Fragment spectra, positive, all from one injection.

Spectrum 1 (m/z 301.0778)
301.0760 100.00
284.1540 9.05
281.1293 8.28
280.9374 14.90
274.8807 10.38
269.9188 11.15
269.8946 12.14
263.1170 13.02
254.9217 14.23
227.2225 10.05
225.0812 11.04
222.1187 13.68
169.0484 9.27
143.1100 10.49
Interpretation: Best ion formula, uncertain: C18H15NaOP+. This ion alone may not settle the call. Retention 270 s.

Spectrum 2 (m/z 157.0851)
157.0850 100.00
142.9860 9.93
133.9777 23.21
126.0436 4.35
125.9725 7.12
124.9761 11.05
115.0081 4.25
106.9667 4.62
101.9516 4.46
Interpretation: Best ion formula, uncertain: C6H14NaO3+. This scan alone may not settle the call. Retention 270 s.

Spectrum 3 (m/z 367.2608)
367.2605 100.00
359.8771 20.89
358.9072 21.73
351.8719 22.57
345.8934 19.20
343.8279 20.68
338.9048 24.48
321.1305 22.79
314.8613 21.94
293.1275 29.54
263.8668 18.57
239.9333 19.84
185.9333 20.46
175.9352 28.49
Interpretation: Best ion formula, uncertain: C18H36N2NaO4+. This ion alone may not settle the call. Some main peaks are unassigned, so the spectrum may be mixed. Retention 275 s.

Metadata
Sample origin: Homo sapiens
MS platform: maXis
This injection: clinical group: healthy; material: facial skin swab; extract: ethanol-water 1:1; method: C18 reverse phase, ESI positive, maXis
Project: Shiseido skin samples
